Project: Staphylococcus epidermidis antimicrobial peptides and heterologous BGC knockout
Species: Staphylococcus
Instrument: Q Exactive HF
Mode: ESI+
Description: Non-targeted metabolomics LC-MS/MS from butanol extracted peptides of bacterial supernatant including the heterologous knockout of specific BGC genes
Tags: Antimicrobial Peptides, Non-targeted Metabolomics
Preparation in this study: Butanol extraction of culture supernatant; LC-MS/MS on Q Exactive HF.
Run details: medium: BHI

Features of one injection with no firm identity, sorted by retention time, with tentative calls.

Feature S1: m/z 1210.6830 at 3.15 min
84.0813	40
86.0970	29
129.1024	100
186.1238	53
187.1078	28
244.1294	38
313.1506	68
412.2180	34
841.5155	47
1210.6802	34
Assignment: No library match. No confident formula. Fragments with one fitting formula: 129.1024 C6H13N2O+, 86.0970 C5H12N+, 84.0813 C5H10N+.

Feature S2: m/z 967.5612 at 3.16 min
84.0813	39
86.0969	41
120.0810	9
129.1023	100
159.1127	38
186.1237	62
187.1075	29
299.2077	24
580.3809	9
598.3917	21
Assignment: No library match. No confident formula. Fragments with one fitting formula: 129.1023 C6H13N2O+, 120.0810 C8H10N+, 86.0969 C5H12N+, 84.0813 C5H10N+.

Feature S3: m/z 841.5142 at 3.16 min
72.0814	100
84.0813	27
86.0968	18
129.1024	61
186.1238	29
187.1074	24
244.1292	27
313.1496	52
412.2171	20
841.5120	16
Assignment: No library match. No confident formula. Fragments with one fitting formula: 129.1024 C6H13N2O+, 86.0968 C5H12N+, 84.0813 C5H10N+, 72.0814 C4H10N+.

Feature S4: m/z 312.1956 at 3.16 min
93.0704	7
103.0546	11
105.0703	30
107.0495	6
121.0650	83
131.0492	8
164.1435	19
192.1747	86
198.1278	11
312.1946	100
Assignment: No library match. Candidate ion formulas, none certain: C20H26NO2+ 0.90. If right, neutral C20H25NO2, [M+H]+. Assuming C20H26NO2+: peaks explained: 198.1278 C14H16N+, 192.1747 C13H22N+, 164.1435 C11H18N+, 131.0492 C9H7O+, 121.0650 C8H9O+, 107.0495 C7H7O+, 105.0703 C8H9+, 103.0546 C8H7+, 93.0704 C7H9+.

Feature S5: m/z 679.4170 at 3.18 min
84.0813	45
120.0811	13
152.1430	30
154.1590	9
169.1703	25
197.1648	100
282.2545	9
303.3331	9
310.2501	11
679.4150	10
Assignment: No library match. No confident formula. Fragments with one fitting formula: 169.1703 C10H21N2+, 154.1590 C10H20N+, 120.0811 C8H10N+, 84.0813 C5H10N+.

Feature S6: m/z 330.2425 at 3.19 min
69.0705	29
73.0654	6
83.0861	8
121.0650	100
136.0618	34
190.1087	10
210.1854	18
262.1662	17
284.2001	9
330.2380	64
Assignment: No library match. No confident formula. Fragments with one fitting formula: 121.0650 C8H9O+, 83.0861 C6H11+, 73.0654 C4H9O+, 69.0705 C5H9+.

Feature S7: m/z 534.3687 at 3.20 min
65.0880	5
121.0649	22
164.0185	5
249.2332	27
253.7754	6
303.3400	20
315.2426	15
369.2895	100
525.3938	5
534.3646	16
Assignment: Ion formula probably C33H48N3O3+.

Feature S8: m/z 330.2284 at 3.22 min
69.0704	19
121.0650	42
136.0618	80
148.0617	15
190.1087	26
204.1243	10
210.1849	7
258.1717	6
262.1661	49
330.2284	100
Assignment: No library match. No confident formula. Neutral losses: C5H8 to 262.1661. Fragments with one fitting formula: 148.0617 C6H6N5+, 136.0618 C5H6N5+, 121.0650 C8H9O+, 69.0704 C5H9+.

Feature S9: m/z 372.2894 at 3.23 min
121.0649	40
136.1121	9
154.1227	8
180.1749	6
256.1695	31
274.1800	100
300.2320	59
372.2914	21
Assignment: Ion formula probably C24H38NO2+.
Fragment ions: m/z 121.0649 C8H9O+; m/z 136.1121 C9H14N+; m/z 154.1227 C9H16NO+; m/z 180.1749 C12H22N+; m/z 256.1695 C17H22NO+; m/z 274.1800 C17H24NO2+; m/z 372.2914 C24H38NO2+ precursor

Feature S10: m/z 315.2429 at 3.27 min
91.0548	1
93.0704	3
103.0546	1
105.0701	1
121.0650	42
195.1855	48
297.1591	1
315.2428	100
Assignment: Ion formula C20H31N2O+; adduct and structure open. This scan alone may not settle the call.
Fragment ions: m/z 93.0704 C7H9+; m/z 121.0650 C8H9O+; m/z 195.1855 C12H23N2+; m/z 315.2428 C20H31N2O+ precursor

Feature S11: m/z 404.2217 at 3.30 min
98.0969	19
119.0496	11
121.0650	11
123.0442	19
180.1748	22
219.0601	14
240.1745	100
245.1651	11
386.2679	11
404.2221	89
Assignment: Ion C26H30NO3+, likely [M+H]+ of C26H29NO3; structure open.
Fragment ions: m/z 98.0969 C6H12N+; m/z 119.0496 C8H7O+; m/z 121.0650 C8H9O+; m/z 123.0442 C7H7O2+; m/z 180.1748 C12H22N+; m/z 240.1745 C17H22N+; m/z 404.2221 C26H30NO3+ precursor

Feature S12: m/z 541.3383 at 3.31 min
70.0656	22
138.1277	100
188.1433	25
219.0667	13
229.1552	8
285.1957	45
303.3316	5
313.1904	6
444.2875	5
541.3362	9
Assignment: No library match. No confident formula. Fragments with one fitting formula: 138.1277 C9H16N+, 70.0656 C4H8N+.

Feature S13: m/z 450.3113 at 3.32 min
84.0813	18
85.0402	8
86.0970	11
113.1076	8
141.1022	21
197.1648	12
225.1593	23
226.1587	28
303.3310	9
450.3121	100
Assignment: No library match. No confident formula. Fragments with one fitting formula: 141.1022 C7H13N2O+, 113.1076 C6H13N2+, 86.0970 C5H12N+, 85.0402 C3H5N2O+, 84.0813 C5H10N+.

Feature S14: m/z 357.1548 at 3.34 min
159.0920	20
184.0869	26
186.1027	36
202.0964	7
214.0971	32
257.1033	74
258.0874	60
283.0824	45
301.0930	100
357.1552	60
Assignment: Ion C18H21N4O4+, likely [M+H]+ of C18H20N4O4; structure open.
Structure candidates for C18H20N4O4 [M+H]+, most likely first: 0.14 CCCCOC(=O)Cn1c2nc(=O)[nH]c(=O)c-2nc2cc(C)c(C)cc21 (in silico); 0.86 other
Fragment ions: m/z 159.0920 C10H11N2+; m/z 184.0869 C11H10N3+; m/z 186.1027 C11H12N3+; m/z 214.0971 C12H12N3O+; m/z 257.1033 C13H13N4O2+; m/z 258.0874 C13H12N3O3+; m/z 283.0824 C14H11N4O3+; m/z 301.0930 C14H13N4O4+; m/z 357.1552 C18H21N4O4+ precursor

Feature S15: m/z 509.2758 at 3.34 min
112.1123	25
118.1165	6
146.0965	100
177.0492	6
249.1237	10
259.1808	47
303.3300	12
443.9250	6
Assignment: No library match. Candidate ion formulas, none certain: C28H37N4O5+ 0.18. Fragments with one fitting formula: 146.0965 C10H12N+, 112.1123 C7H14N+.

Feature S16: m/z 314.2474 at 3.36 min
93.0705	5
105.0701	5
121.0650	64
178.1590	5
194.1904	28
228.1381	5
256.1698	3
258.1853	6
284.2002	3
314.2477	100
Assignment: Ion C21H32NO+, likely [M+H]+ of C21H31NO; structure open.
Fragment ions: m/z 93.0705 C7H9+; m/z 105.0701 C8H9+; m/z 121.0650 C8H9O+; m/z 178.1590 C12H20N+; m/z 194.1904 C13H24N+; m/z 228.1381 C15H18NO+; m/z 256.1698 C17H22NO+; m/z 258.1853 C17H24NO+; m/z 314.2477 C21H32NO+ precursor

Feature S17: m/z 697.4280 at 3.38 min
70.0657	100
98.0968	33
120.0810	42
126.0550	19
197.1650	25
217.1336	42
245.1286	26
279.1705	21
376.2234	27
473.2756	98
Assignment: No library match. No confident formula. Fragments with one fitting formula: 126.0550 C6H8NO2+, 120.0810 C8H10N+, 98.0968 C6H12N+, 70.0657 C4H8N+.

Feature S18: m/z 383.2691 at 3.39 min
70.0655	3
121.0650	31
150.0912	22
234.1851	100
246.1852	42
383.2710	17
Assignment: Ion formula probably C24H35N2O2+.
Fragment ions: m/z 121.0650 C8H9O+; m/z 150.0912 C9H12NO+; m/z 234.1851 C15H24NO+; m/z 246.1852 C16H24NO+; m/z 383.2710 C24H35N2O2+ precursor

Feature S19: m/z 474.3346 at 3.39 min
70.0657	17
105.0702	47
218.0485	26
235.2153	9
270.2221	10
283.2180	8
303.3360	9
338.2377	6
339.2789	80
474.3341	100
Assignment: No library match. No confident formula. Fragments with one fitting formula: 105.0702 C8H9+, 70.0657 C4H8N+.

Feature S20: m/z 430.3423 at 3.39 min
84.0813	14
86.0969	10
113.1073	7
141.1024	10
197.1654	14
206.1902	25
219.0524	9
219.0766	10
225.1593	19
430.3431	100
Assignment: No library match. No confident formula. Fragments with one fitting formula: 141.1024 C7H13N2O+, 113.1073 C6H13N2+, 86.0969 C5H12N+, 84.0813 C5H10N+.

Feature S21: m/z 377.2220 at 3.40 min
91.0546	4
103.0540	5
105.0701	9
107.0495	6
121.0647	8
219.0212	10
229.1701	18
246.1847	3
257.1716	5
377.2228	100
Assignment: Ion formula probably C24H29N2O2+. This scan alone may not settle the call.
Fragment ions: m/z 91.0546 C7H7+; m/z 103.0540 C8H7+; m/z 105.0701 C8H9+; m/z 107.0495 C7H7O+; m/z 121.0647 C8H9O+; m/z 229.1701 C15H21N2+; m/z 377.2228 C24H29N2O2+ precursor

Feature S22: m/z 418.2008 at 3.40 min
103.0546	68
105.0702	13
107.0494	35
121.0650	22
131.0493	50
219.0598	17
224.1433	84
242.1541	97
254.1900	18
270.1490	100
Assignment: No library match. Candidate ion formulas, none certain: C18H32N3O6S+ 0.47. Fragments with one fitting formula: 121.0650 C8H9O+, 107.0494 C7H7O+, 105.0702 C8H9+, 103.0546 C8H7+.

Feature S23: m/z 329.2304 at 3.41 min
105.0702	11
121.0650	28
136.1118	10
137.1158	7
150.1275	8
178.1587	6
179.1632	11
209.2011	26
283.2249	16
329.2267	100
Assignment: Ion formula C21H30NO2+; adduct and structure open. What was isolated is the M+1 isotope of that ion.

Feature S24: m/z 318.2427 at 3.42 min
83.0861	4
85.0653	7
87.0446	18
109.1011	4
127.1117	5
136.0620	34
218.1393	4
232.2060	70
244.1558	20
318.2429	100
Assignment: Ion C20H32NO2+, likely [M+H]+ of C20H31NO2; structure open.
Fragment ions: m/z 83.0861 C6H11+; m/z 85.0653 C5H9O+; m/z 87.0446 C4H7O2+; m/z 109.1011 C8H13+; m/z 127.1117 C8H15O+; m/z 232.2060 C16H26N+; m/z 318.2429 C20H32NO2+ precursor

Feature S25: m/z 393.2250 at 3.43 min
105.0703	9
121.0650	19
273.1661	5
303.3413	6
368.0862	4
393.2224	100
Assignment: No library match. No confident formula. Fragments with one fitting formula: 121.0650 C8H9O+, 105.0703 C8H9+.

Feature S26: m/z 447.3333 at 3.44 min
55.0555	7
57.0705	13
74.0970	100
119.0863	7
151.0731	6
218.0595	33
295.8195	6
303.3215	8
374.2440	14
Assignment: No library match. No confident formula. Fragments with one fitting formula: 119.0863 C9H11+, 74.0970 C4H12N+, 57.0705 C4H9+.

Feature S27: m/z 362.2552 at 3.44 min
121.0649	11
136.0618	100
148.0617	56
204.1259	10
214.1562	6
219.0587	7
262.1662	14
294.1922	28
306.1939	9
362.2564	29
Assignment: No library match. Candidate ion formulas, none certain: C19H32N5O2+ 0.30. Fragments with one fitting formula: 148.0617 C6H6N5+, 136.0618 C5H6N5+, 121.0649 C8H9O+.

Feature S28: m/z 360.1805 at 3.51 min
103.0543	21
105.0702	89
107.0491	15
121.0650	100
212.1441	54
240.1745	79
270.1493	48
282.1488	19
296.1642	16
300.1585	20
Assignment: Ion C20H26NO5+, likely [M+H]+ of C20H25NO5; structure open.
Fragment ions: m/z 103.0543 C8H7+; m/z 105.0702 C8H9+; m/z 107.0491 C7H7O+; m/z 121.0650 C8H9O+; m/z 212.1441 C15H18N+; m/z 240.1745 C17H22N+; m/z 270.1493 C17H20NO2+; m/z 282.1488 C18H20NO2+

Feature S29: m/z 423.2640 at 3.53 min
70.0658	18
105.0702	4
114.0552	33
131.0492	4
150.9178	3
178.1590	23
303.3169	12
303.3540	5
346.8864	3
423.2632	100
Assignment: Ion formula probably C26H35N2O3+.
Fragment ions: m/z 70.0658 C4H8N+; m/z 105.0702 C8H9+; m/z 114.0552 C5H8NO2+; m/z 131.0492 C9H7O+; m/z 178.1590 C12H20N+; m/z 423.2632 C26H35N2O3+ precursor

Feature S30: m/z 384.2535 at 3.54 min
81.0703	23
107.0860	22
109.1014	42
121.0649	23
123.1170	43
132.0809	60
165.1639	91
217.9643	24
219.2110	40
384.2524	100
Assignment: Ion formula probably C24H34NO3+.
Fragment ions: m/z 81.0703 C6H9+; m/z 107.0860 C8H11+; m/z 109.1014 C8H13+; m/z 121.0649 C8H9O+; m/z 123.1170 C9H15+; m/z 132.0809 C9H10N+; m/z 165.1639 C12H21+; m/z 219.2110 C16H27+; m/z 384.2524 C24H34NO3+ precursor

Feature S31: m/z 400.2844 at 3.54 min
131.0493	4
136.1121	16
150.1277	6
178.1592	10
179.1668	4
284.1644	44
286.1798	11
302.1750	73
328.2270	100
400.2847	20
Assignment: Ion formula C25H38NO3+; adduct and structure open. Likely class: Carboxylic acids and derivatives.
Fragment ions: m/z 131.0493 C9H7O+; m/z 136.1121 C9H14N+; m/z 150.1277 C10H16N+; m/z 178.1592 C12H20N+; m/z 284.1644 C18H22NO2+; m/z 302.1750 C18H24NO3+; m/z 400.2847 C25H38NO3+ precursor

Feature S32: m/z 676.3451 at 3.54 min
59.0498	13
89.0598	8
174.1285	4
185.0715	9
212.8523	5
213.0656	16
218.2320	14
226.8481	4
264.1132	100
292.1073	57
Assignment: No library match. No confident formula. Fragments with one fitting formula: 89.0598 C4H9O2+, 59.0498 C3H7O+.

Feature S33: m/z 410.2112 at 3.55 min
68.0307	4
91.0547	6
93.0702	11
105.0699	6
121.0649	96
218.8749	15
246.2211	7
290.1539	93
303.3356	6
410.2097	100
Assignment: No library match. Candidate ion formulas, none certain: C28H28NO2+ 0.88. If right, neutral C28H27NO2, [M+H]+. Assuming C28H28NO2+: fragment formulas: 290.1539 C20H20NO+, 121.0649 C8H9O+, 105.0699 C8H9+, 93.0702 C7H9+, 91.0547 C7H7+.

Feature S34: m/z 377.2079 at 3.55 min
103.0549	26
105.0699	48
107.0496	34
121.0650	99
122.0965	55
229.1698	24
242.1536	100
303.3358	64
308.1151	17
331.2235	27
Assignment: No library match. No confident formula. Fragments with one fitting formula: 122.0965 C8H12N+, 121.0650 C8H9O+, 107.0496 C7H7O+, 105.0699 C8H9+, 103.0549 C8H7+.
